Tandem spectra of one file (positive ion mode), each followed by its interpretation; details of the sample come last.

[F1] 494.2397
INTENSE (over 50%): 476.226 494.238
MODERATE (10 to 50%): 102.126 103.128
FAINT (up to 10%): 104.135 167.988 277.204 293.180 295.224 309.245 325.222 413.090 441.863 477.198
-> Tentative composition C26H40NO4S2+. Eluted at 11.2 min.
Annotated peaks: 494.238 C26H40NO4S2+ (precursor); 476.226 C26H38NO3S2+; 295.224 C18H31O3+; 102.126 C6H16N+

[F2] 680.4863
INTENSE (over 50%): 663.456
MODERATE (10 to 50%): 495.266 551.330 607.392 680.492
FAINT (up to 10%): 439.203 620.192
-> [M+NH4]+ of C42H63O4P; probably Tris(2,4-di-tert-butylphenyl)phosphate, CC(C)(C)c1ccc(OP(=O)(Oc2ccc(C(C)(C)C)cc2C(C)(C)C)Oc2ccc(C(C)(C)C)cc2C(C)(C)C)c(C(C)(C)C)c1 or a near isomer. Eluted at 12.4 min.
Candidates for C42H63O4P [M+NH4]+, with the chance of each: Tris(2,4-di-tert-butylphenyl)phosphate, CC(C)(C)c1ccc(OP(=O)(Oc2ccc(C(C)(C)C)cc2C(C)(C)C)Oc2ccc(C(C)(C)C)cc2C(C)(C)C)c(C(C)(C)C)c1, p=36%; none of these, p=64%
Annotated peaks: 663.456 C42H64O4P+; 607.392 C38H56O4P+; 551.330 C34H48O4P+; 495.266 C30H40O4P+

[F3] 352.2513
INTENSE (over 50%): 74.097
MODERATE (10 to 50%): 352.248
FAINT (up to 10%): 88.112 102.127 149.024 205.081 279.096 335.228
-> Tentative composition C20H34NO4+. A better scan would help confirm this. Eluted at 11.5 min.
Annotated peaks: 352.248 C20H34NO4+ (precursor); 74.097 C4H12N+

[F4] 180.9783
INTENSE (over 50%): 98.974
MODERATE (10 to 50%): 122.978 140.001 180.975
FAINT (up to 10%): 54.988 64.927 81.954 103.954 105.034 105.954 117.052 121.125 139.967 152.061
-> Likely inorganic or metal-containing ion. Eluted at 11.6 min.

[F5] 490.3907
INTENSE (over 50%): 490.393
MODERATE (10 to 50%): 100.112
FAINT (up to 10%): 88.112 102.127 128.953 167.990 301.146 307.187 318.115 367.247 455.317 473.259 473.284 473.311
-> By mass alone: 102.127 C6H16N+, 100.112 C6H14N+, 88.112 C5H14N+. Candidate ion formulas, none certain: C30H52NO4+, score 0.27. Eluted at 12.2 min.

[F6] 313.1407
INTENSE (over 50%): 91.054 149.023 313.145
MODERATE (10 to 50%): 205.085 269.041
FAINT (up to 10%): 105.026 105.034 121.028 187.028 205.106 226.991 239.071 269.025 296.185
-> By mass alone: 91.054 C7H7+. Possible markers: 91.054 (benzyl or tropylium). Candidate ion formulas, none certain: C14H21N2O6+, score 0.20. Eluted at 11.2 min.

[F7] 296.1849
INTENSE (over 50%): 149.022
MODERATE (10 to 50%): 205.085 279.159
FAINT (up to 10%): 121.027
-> [M+NH4]+ of C16H22O4; probably Dibutyl phthalate, CCCCOC(=O)c1ccccc1C(=O)OCCCC or a near isomer. Eluted at 12.0 min.
Candidates for C16H22O4 [M+NH4]+, with the chance of each: Dibutyl phthalate, CCCCOC(=O)c1ccccc1C(=O)OCCCC, p=45%; Diisobutyl phthalate, CC(C)COC(=O)c1ccccc1C(=O)OCC(C)C, p=3%; none of these, p=52%
Annotated peaks: 279.159 C16H23O4+; 149.022 C8H5O3+

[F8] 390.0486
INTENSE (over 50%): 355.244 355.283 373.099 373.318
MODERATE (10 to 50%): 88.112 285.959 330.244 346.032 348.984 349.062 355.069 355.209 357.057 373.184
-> By mass alone: 88.112 C5H14N+. Eluted at 12.0 min.

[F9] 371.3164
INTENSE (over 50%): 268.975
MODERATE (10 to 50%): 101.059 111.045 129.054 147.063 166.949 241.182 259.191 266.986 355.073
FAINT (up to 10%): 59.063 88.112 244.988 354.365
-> By mass alone: 111.045 C6H7O2+, 88.112 C5H14N+. Eluted at 11.4 min.

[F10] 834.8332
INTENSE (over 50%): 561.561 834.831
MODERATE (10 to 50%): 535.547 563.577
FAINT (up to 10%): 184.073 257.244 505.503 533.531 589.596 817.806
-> Tentative composition C54H108NO4+. Eluted at 11.5 min.
Annotated peaks: 834.831 C54H108NO4+ (precursor); 563.577 C38H75O2+; 561.561 C38H73O2+; 535.547 C36H71O2+; 533.531 C36H69O2+

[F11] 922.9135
INTENSE (over 50%): 649.649 922.917
MODERATE (10 to 50%): 593.587 621.620 905.894
FAINT (up to 10%): 551.509 565.563 577.519 579.535 601.522 607.567 635.612 677.678 905.766
-> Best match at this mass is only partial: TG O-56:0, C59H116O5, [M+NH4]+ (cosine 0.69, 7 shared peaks). Eluted at 12.2 min.

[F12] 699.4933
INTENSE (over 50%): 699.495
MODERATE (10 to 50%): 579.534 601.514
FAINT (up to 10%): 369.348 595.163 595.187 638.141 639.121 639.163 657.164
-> Likely formula C37H73O8P ([M+Na]+, ion C37H73NaO8P+). Eluted at 11.2 min.
Annotated peaks: 699.495 C37H73NaO8P+ (precursor); 601.514 C37H70NaO4+; 579.534 C35H72NaO4+

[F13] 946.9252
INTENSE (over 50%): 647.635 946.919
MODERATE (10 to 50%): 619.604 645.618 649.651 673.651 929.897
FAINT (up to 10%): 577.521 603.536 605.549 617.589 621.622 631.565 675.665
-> Likely formula C61H116O5 ([M+NH4]+, ion C61H120NO5+). A better scan would help confirm this. Eluted at 11.8 min.
Annotated peaks: 946.919 C61H120NO5+ (precursor); 675.665 C45H87O3+; 673.651 C45H85O3+; 649.651 C43H85O3+; 647.635 C43H83O3+; 645.618 C43H81O3+; 619.604 C41H79O3+

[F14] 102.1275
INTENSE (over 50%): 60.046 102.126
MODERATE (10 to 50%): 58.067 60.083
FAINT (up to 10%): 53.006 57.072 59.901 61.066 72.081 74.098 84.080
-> Tentative composition C6H16N+. Some main peaks are unassigned, so the spectrum may be mixed. Eluted at 11.5 min.

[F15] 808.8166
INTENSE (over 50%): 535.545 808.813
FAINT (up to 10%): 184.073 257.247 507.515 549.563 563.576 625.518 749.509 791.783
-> Likely formula C52H102O4 ([M+NH4]+, ion C52H106NO4+). Eluted at 11.4 min.
Candidates for C52H102O4 [M+NH4]+, with the chance of each: 2-hexadecanoyloxyicosyl hexadecanoate, CCCCCCCCCCCCCCCCCCC(COC(=O)CCCCCCCCCCCCCCC)OC(=O)CCCCCCCCCCCCCCC, p=14%; CCCCCCCCCCCCCCCCCCOC(=O)CCCCCCCCCCC(CCCCCC)OC(=O)CCCCCCCCCCCCCCC (in silico), p=3%; none of these, p=83%
Annotated peaks: 808.813 C52H106NO4+ (precursor); 535.545 C36H71O2+

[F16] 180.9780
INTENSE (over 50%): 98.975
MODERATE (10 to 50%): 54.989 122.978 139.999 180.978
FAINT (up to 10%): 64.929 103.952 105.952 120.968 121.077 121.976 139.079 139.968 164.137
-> Likely inorganic or metal-containing ion. Eluted at 11.3 min.

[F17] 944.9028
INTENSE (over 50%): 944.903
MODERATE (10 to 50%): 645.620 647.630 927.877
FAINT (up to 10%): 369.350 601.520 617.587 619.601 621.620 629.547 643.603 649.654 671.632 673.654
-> Tentative composition C61H118NO5+. Eluted at 11.6 min.
Annotated peaks: 944.903 C61H118NO5+ (precursor); 927.877 C61H115O5+; 671.632 C45H83O3+; 647.630 C43H83O3+; 645.620 C43H81O3+; 643.603 C43H79O3+; 621.620 C41H81O3+; 617.587 C41H77O3+; 369.350 C27H45+

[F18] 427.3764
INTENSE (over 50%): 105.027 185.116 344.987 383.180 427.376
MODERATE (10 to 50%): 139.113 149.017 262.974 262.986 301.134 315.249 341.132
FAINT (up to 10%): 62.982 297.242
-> Composition C26H51O4+; not identified further. Some main peaks are unassigned, so the spectrum may be mixed. Eluted at 11.7 min.

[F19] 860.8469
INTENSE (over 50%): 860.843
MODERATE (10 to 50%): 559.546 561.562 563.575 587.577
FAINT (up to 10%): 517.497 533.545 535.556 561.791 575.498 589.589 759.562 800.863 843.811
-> Tentative composition C56H110NO4+. Eluted at 11.5 min.
Candidates for C56H106O4 [M+NH4]+, with the chance of each: CCCCCC=CCC=CCCCCCCCC(=O)OCCCCCCCCCCCCCCCCCCCCCCCCCCCCCCCCCCCCCC(=O)O, p=48%; none of these, p=52%
Annotated peaks: 860.843 C56H110NO4+ (precursor); 589.589 C40H77O2+; 587.577 C40H75O2+; 563.575 C38H75O2+; 561.562 C38H73O2+; 559.546 C38H71O2+

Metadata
Organism: Mus musculus
Run details: time: 16 weeks of age; material: plasma; strain: C57BL/6; treatment: control diet
Title: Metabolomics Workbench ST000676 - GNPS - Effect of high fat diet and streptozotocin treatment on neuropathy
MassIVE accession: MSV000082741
